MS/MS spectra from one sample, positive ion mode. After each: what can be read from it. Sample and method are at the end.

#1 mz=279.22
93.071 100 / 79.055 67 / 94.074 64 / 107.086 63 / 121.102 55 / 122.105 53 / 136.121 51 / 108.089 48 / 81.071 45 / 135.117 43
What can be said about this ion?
Low-mass fragments fit 79.055 C6H7+. No formula scored well. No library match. RT = 317 s

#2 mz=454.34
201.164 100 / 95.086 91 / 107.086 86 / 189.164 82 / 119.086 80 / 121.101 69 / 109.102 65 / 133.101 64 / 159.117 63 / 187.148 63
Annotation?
Ion formula C30H45O3+; adduct and structure open. The selected precursor is its M+1 isotope peak. RT = 324 s

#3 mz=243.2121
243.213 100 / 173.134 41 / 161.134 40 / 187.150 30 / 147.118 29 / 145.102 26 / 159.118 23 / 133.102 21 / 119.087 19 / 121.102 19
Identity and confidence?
No formula scored well. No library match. RT = 315 s

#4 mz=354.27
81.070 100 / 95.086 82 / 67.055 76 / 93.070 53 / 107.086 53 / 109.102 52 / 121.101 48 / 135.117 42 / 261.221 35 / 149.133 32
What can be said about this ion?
Low-mass fragments fit 95.086 C7H11+, 93.070 C7H9+, 81.070 C6H9+, 67.055 C5H7+. No formula scored well. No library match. RT = 313 s

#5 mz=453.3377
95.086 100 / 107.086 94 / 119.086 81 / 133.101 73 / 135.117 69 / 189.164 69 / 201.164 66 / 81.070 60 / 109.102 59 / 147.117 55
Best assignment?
Low-mass fragments fit 95.086 C7H11+, 81.070 C6H9+. No formula scored well. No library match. RT = 304 s

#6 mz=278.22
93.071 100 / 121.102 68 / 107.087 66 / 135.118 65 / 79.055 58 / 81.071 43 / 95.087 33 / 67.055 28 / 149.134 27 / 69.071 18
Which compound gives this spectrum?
Ion formula C18H29O2+; adduct and structure open. The selected precursor is its M+1 isotope peak. RT = 315 s

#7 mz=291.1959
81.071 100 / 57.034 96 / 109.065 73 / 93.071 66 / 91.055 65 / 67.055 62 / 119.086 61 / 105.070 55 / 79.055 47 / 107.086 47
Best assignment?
Low-mass fragments fit 105.070 C8H9+, 93.071 C7H9+, 91.055 C7H7+, 81.071 C6H9+, 79.055 C6H7+, 67.055 C5H7+, 57.034 C3H5O+. Often a marker: 91.055 (benzyl or tropylium); isomers are possible. No formula scored well. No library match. RT = 319 s

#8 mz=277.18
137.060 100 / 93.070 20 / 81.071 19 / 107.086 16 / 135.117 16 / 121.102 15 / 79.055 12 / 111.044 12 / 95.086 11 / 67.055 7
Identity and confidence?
Low-mass fragments fit 95.086 C7H11+, 93.070 C7H9+, 81.071 C6H9+, 79.055 C6H7+, 67.055 C5H7+. No formula scored well. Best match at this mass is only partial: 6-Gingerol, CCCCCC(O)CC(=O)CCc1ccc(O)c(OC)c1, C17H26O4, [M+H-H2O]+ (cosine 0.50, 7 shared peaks). RT = 312 s

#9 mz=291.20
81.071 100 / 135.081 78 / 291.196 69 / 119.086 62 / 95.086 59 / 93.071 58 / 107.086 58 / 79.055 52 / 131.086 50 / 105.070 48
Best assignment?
Low-mass fragments fit 81.071 C6H9+, 79.055 C6H7+. No formula scored well. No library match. RT = 307 s

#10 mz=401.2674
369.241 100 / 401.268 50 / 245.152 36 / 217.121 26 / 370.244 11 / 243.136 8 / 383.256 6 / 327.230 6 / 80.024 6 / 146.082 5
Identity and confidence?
No formula scored well. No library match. RT = 319 s

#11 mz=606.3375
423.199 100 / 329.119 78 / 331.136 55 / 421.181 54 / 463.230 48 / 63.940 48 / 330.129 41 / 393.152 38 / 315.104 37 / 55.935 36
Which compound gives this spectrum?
No formula scored well. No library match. RT = 318 s

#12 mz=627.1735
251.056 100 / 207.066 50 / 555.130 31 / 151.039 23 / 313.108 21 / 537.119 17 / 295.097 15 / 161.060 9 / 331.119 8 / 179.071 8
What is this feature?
No formula scored well. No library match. RT = 310 s

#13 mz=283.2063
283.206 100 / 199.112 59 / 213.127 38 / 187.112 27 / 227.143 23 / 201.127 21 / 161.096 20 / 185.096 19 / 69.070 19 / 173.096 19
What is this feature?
Low-mass fragments fit 69.070 C5H9+. No formula scored well. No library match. RT = 310 s

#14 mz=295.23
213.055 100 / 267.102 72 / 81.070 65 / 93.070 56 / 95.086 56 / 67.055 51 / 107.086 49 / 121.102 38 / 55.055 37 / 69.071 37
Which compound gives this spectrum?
Low-mass fragments fit 95.086 C7H11+, 93.070 C7H9+, 81.070 C6H9+, 69.071 C5H9+, 67.055 C5H7+, 55.055 C4H7+. No formula scored well. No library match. RT = 302 s

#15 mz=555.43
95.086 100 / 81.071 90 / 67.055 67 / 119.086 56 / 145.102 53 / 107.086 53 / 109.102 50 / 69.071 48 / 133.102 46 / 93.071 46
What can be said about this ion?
Low-mass fragments fit 109.102 C8H13+, 107.086 C8H11+, 95.086 C7H11+, 93.071 C7H9+, 81.071 C6H9+, 69.071 C5H9+, 67.055 C5H7+. No formula scored well. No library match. RT = 317 s

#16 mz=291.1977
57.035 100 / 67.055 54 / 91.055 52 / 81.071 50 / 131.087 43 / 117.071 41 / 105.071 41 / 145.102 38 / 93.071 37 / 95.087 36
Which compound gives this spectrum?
Low-mass fragments fit 95.087 C7H11+, 93.071 C7H9+, 81.071 C6H9+, 67.055 C5H7+, 57.035 C3H5O+. No formula scored well. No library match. RT = 316 s

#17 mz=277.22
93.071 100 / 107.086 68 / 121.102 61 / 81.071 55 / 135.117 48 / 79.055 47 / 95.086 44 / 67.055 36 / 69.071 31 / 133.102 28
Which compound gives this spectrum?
Low-mass fragments fit 69.071 C5H9+, 67.055 C5H7+. No formula scored well. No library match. RT = 307 s

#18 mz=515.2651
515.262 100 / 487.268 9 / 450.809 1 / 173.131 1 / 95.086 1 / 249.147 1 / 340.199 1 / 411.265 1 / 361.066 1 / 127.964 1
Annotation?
Low-mass fragments fit 95.086 C7H11+. No formula scored well. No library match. RT = 301 s

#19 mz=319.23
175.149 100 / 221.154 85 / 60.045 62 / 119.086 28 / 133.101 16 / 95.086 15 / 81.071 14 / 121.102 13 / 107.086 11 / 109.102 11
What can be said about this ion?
Low-mass fragments fit 109.102 C8H13+, 107.086 C8H11+, 95.086 C7H11+, 81.071 C6H9+, 60.045 C2H6NO+. No formula scored well. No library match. RT = 317 s

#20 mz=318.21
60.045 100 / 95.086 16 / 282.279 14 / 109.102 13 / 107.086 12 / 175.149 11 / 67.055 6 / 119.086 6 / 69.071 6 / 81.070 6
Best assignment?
Low-mass fragments fit 107.086 C8H11+, 95.086 C7H11+, 81.070 C6H9+, 69.071 C5H9+, 67.055 C5H7+, 60.045 C2H6NO+. No formula scored well. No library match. RT = 321 s

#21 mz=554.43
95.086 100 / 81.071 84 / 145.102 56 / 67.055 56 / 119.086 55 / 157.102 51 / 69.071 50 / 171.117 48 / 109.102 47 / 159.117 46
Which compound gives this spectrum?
Low-mass fragments fit 119.086 C9H11+, 109.102 C8H13+, 95.086 C7H11+, 81.071 C6H9+, 69.071 C5H9+, 67.055 C5H7+. No formula scored well. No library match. RT = 317 s

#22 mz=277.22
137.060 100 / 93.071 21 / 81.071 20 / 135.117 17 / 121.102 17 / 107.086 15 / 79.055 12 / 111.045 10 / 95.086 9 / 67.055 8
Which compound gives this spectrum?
Low-mass fragments fit 79.055 C6H7+, 67.055 C5H7+. No formula scored well. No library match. RT = 313 s

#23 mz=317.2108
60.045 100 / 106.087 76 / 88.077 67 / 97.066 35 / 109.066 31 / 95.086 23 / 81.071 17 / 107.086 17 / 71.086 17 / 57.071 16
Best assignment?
Low-mass fragments fit 107.086 C8H11+, 106.087 C4H12NO2+, 95.086 C7H11+, 88.077 C4H10NO+, 81.071 C6H9+, 71.086 C5H11+, 60.045 C2H6NO+, 57.071 C4H9+. No formula scored well. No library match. RT = 316 s

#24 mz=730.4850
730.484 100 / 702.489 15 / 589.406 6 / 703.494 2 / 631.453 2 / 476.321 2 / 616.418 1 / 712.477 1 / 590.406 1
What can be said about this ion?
No formula scored well. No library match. RT = 303 s

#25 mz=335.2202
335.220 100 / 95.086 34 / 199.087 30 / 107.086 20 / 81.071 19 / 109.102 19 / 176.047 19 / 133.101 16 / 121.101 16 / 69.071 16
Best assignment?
Low-mass fragments fit 109.102 C8H13+, 95.086 C7H11+, 81.071 C6H9+, 69.071 C5H9+. No formula scored well. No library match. RT = 301 s

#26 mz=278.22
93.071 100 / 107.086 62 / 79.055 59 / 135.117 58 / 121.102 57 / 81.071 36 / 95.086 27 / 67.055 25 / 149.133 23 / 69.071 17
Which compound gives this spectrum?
Ion formula C18H29O2+; adduct and structure open. Class: Fatty Acyls. The selected precursor is its M+1 isotope peak. RT = 322 s

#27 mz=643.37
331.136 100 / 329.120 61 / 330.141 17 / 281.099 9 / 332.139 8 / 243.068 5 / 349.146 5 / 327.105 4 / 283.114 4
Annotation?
No formula scored well. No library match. RT = 321 s

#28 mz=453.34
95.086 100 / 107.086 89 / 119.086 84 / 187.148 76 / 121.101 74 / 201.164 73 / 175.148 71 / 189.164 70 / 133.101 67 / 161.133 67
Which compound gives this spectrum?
No formula scored well. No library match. RT = 312 s

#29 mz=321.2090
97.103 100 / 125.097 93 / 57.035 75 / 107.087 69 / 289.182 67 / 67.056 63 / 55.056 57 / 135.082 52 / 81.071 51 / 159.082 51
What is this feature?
Low-mass fragments fit 107.087 C8H11+, 97.103 C7H13+, 81.071 C6H9+, 67.056 C5H7+, 57.035 C3H5O+, 55.056 C4H7+. No formula scored well. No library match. RT = 315 s

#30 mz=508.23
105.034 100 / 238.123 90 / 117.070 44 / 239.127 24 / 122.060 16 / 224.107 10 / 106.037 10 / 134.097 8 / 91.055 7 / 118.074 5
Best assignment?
Asperphenamate, O=C(NC(COC(=O)C(Cc1ccccc1)NC(=O)c1ccccc1)Cc1ccccc1)c1ccccc1; C32H30N2O4, [M+H]+. No standard was run. The selected precursor is its M+1 isotope peak. RT = 323 s

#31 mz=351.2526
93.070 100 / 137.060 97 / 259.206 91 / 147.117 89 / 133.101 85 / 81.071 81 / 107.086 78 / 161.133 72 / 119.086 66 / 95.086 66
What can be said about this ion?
Low-mass fragments fit 107.086 C8H11+, 95.086 C7H11+, 93.070 C7H9+, 81.071 C6H9+. No formula scored well. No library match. RT = 301 s

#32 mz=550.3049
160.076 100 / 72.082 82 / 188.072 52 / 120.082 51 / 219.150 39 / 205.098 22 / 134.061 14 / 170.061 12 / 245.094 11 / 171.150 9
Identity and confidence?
Low-mass fragments fit 120.082 C8H10N+, 72.082 C4H10N+. Often a marker: 120.082 (phenylalanine immonium); isomers are possible. No formula scored well. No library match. RT = 314 s

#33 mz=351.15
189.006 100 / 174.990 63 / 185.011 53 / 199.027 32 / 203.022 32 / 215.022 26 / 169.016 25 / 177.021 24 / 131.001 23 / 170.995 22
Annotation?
Likely nickel adduct ion: NiC15H33O3S+. RT = 317 s

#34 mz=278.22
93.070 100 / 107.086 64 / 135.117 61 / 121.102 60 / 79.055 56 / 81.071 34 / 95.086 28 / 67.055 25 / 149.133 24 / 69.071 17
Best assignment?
Ion formula C18H29O2+; adduct and structure open. Class: Fatty Acyls. The selected precursor is its M+1 isotope peak. RT = 319 s

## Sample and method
Species: Euphorbiaceae
Mass spectrometer: Q-Exactive Plus
Preparation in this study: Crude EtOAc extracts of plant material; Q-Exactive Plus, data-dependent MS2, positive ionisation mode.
Setting: New Caledonia
Method: Q-Exactive Plus, ddMS2, positive mode
Material: plant crude extract
Extract: ethyl acetate
Title: New Caledonian Euphorbiaceae part1
Tags: euphorbiaceae, new-caledonia
MassIVE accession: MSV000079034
